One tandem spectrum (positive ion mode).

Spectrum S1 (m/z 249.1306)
93.070 14 C7H9+
95.049 9 C6H7O+
105.070 15 C8H9+
107.086 16 C8H11+
109.065 9 C7H9O+
119.086 16 C9H11+
121.101 11
123.081 9 C8H11O+
131.086 9 C10H11+
133.102 12 C10H13+
135.081 9 C9H11O+
143.086 9 C11H11+
145.101 30 C11H13+
147.117 21 C11H15+
149.097 10 C10H13O+
151.076 9
157.101 12 C12H13+
161.096 12 C11H13O+
161.133 15 C12H17+
171.117 32 C13H15+
173.096 17 C12H13O+
175.112 10 C12H15O+
177.073 27 C11H13S+
185.132 35 C14H17+
189.091 13
189.127 29 C13H17O+
191.089 10 C12H15S+
191.107 13
193.069 28 C11H13OS+
200.156 100 C15H20+•
203.143 17 C14H19O+
205.105 9 C13H17S+
207.139 10
213.127 11 C15H17O+
231.139 35
249.130 32 C15H21OS+ (precursor)
Result: Tentative composition C15H21OS+. A better scan would help confirm this. Estimated probability 0.87. Observed at 7.9 min.

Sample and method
Source given for the study: environmental samples
Instrument: Q Exactive
Study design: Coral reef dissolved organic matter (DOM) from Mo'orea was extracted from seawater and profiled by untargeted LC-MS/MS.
Material: seawater DOM (PPL extract)
Setting: coral reef, Mo'orea
Method: Q Exactive LC-MS/MS, PPL extract
Study: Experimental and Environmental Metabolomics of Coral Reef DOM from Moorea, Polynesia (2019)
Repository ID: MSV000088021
